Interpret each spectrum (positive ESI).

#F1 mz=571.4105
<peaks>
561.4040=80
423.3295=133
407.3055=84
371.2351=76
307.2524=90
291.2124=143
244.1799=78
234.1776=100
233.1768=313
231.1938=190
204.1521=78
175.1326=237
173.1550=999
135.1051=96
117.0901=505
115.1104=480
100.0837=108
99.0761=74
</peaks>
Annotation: Candidate ion formulas, none certain: C34H55N2O5+, score 0.09. Retention 511 s.

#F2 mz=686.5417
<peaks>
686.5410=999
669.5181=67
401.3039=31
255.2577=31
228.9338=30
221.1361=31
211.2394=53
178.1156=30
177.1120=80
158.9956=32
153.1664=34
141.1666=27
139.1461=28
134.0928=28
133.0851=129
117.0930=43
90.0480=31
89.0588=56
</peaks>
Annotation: Best ion formula, uncertain: C35H76NO11+. Retention 453 s.

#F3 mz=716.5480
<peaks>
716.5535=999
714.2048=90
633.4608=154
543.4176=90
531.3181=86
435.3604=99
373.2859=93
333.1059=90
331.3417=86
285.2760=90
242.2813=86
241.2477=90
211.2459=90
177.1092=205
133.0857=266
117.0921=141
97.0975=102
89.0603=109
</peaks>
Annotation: Best ion formula, uncertain: C36H78NO12+. This scan alone may not settle the call. Retention 436 s.

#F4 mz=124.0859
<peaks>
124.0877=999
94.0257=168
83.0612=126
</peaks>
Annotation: The ion is C6H10N3+. This scan alone may not settle the call. Retention 501 s.

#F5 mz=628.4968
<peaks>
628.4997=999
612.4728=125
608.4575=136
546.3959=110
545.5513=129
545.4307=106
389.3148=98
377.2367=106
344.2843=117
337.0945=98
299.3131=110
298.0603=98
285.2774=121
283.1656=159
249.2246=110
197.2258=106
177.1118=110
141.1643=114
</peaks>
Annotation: Best ion formula, uncertain: C32H70NO10+. This scan alone may not settle the call. Retention 439 s.

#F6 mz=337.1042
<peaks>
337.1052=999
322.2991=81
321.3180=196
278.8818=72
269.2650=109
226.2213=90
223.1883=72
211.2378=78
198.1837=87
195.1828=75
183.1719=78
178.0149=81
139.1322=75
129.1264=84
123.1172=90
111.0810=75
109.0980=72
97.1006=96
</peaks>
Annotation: By mass alone: 97.1006 C7H13+. Retention 503 s.

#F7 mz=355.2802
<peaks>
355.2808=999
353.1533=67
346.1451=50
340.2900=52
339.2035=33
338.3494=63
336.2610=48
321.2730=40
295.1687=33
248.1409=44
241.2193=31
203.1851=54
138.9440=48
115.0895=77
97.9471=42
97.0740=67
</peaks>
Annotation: Best ion formula, uncertain: C21H39O4+. This scan alone may not settle the call. Retention 410 s.

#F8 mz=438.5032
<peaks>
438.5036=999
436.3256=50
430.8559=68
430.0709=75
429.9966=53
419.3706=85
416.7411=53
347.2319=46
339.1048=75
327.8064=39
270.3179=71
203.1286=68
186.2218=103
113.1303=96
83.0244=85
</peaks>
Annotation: Best ion formula, uncertain: C30H64N+. Retention 482 s.

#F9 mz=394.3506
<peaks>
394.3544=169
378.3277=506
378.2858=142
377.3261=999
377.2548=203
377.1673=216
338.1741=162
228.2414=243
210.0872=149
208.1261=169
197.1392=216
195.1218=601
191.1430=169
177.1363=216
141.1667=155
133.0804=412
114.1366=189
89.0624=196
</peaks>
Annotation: The ion is C21H48NO5+. This scan alone may not settle the call. Retention 410 s.

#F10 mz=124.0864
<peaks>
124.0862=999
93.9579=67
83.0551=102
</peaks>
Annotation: The ion is C6H10N3+. This scan alone may not settle the call. Retention 508 s.

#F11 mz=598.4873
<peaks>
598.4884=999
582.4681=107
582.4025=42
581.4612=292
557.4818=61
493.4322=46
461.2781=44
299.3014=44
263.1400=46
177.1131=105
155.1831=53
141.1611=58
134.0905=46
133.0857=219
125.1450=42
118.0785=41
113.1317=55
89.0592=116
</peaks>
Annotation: Best ion formula, uncertain: C31H68NO9+. Retention 458 s.

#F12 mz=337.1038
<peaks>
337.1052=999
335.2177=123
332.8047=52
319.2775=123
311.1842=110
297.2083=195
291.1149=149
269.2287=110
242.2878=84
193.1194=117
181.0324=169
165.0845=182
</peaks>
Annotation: Best ion formula, uncertain: C18H18NaO5+. This ion alone may not settle the call. Retention 432 s.

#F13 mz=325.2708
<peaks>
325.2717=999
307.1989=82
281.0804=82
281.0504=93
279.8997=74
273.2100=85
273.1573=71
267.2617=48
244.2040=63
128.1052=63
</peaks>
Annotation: The ion is C18H38NaO3+. This ion alone may not settle the call. Retention 444 s.

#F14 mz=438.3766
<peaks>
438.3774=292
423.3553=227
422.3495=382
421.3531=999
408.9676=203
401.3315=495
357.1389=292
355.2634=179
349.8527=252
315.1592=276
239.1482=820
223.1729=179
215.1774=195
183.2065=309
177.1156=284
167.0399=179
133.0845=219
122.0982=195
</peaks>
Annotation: The ion is C23H52NO6+. This scan alone may not settle the call. Retention 411 s.

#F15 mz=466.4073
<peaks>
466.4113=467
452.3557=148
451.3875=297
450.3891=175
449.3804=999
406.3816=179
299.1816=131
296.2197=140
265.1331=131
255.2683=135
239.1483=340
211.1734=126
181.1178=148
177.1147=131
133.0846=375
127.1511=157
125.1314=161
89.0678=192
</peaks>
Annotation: Ion C25H56NO6+, likely [M+NH4]+ of C25H52O6; structure open. This scan alone may not settle the call. Retention 462 s.
Possible structures for C25H52O6 [M+NH4]+ (probability): CCCCCCCCCCCCCCCOCCOCCOCCOCCOCCO, p=0.35 | CC(C)CCCC(C)CCCC(C)CCOCCOCCOCCOCCOCCO, p=0.03 | none of these, p=0.62
Peak formulas, by exact mass: 466.4113 precursor | 449.3804 C25H53O6+ (loss of NH3) | 255.2683 C17H35O+ | 239.1483 C10H23O6+ | 125.1314 C9H17+

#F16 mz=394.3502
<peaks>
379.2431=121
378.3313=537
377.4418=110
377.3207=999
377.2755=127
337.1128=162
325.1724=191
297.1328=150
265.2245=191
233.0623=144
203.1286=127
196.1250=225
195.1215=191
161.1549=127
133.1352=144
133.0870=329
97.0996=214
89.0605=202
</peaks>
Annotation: The ion is C21H48NO5+. This scan alone may not settle the call. Retention 416 s.

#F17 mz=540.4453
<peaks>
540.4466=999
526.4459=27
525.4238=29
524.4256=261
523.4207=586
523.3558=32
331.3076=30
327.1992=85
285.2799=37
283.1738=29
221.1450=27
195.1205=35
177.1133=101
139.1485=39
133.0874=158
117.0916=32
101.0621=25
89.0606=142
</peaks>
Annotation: Ion C28H62NO8+, likely [M+NH4]+ of C28H58O8; structure open. Retention 440 s.
Possible structures for C28H58O8 [M+NH4]+ (probability): CCCCCCCCCCCCCCOCCOCCOCCOCCOCCOCCOCCO, p=0.46 | none of these, p=0.54
Peak formulas, by exact mass: 540.4466 precursor | 523.4207 C28H59O8+ (loss of NH3) | 327.1992 C14H31O8+ | 285.2799 C18H37O2+ | 283.1738 C12H27O7+ | 195.1205 C8H19O5+ | 139.1485 C10H19+ | 117.0916 C6H13O2+

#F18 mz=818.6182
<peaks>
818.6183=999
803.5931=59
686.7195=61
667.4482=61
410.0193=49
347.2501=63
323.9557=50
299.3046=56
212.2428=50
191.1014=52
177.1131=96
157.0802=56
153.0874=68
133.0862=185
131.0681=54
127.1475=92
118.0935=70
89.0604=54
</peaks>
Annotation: By mass alone: 127.1475 C9H19+, 89.0604 C4H9O2+. Often a marker: 89.0604 (polyethylene glycol unit); isomers are possible. Retention 451 s.

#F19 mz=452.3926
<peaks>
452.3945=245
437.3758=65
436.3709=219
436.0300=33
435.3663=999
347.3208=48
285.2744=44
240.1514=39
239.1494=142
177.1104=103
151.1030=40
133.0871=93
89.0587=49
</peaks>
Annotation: [M+NH4]+ of C24H50O6; a weak lead is CCCCCCCCCCCCCCOCCOCCOCCOCCOCCO or something close to it. Likely class: Organooxygen compounds. Retention 441 s.
Possible structures for C24H50O6 [M+NH4]+ (probability): CCCCCCCCCCCCCCOCCOCCOCCOCCOCCO, p=0.51 | none of these, p=0.49
Peak formulas, by exact mass: 452.3945 precursor | 435.3663 C24H51O6+ (loss of NH3) | 239.1494 C10H23O6+

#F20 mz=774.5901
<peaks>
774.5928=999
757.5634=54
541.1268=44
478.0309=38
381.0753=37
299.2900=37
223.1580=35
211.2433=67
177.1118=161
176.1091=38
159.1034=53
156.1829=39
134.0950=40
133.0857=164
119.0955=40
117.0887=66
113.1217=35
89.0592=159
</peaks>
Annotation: Best ion formula, uncertain: C39H84NO13+. Retention 451 s.
Peak formulas, by exact mass: 774.5928 precursor | 757.5634 C39H81O13+ (loss of NH3) | 211.2433 C15H31+ | 177.1118 C8H17O4+ | 176.1091 C11H14NO+ | 159.1034 C8H15O3+ | 133.0857 C6H13O3+ | 89.0592 C4H9O2+

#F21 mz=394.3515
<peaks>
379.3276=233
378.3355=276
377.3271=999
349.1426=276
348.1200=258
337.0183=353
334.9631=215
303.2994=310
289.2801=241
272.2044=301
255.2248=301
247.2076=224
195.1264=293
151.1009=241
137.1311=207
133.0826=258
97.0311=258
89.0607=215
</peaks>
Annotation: The ion is C21H48NO5+. This scan alone may not settle the call. Retention 423 s.

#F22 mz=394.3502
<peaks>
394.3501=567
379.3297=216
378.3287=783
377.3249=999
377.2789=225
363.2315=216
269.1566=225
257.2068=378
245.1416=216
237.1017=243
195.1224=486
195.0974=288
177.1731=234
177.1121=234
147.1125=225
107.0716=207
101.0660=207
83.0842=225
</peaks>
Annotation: The ion is C21H48NO5+. This scan alone may not settle the call. Much of the strong signal is not assigned to this ion. Retention 411 s.

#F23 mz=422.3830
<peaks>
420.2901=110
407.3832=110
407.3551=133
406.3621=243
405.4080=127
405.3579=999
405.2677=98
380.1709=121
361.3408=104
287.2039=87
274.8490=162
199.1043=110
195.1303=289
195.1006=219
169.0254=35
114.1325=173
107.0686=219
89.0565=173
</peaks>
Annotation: Best ion formula, uncertain: C23H52NO5+. This scan alone may not settle the call. Retention 464 s.

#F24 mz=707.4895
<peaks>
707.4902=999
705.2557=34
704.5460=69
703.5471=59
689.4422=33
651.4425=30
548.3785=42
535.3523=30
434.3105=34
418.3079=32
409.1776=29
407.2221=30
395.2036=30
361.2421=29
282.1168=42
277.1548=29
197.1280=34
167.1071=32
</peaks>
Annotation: Best ion formula, uncertain: C35H72NaO12+. This ion alone may not settle the call. Retention 410 s.

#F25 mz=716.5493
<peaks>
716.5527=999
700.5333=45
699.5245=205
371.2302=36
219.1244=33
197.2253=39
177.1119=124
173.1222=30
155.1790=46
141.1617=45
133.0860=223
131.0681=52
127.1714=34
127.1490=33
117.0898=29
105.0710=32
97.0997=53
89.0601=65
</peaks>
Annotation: Ion C36H78NO12+, likely [M+NH4]+ of C36H74O12; structure open. Retention 434 s.
Possible structures for C36H74O12 [M+NH4]+ (probability): CCCCCCCCCCCCCCOCCOCCOCCOCCOCCOCCOCCOCCOCCOCCOCCO, p=0.29 | none of these, p=0.71
Peak formulas, by exact mass: 716.5527 precursor | 699.5245 C36H75O12+ (loss of NH3) | 371.2302 C16H35O9+ | 219.1244 C10H19O5+ | 197.2253 C14H29+ | 177.1119 C8H17O4+ | 155.1790 C11H23+ | 133.0860 C6H13O3+ | 127.1490 C9H19+ | 117.0898 C6H13O2+ | 105.0710 C8H9+ | 97.0997 C7H13+ | 89.0601 C4H9O2+

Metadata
Organism: Homo sapiens
Acquired on: maXis
Study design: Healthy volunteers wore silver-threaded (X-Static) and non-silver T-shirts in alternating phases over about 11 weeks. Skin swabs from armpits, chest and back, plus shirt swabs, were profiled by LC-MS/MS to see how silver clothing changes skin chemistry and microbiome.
Clinical group: healthy
Time: Week 12
Material: skin swab, armpit
Method: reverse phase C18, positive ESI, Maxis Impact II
Dataset: Lululemon clothes study
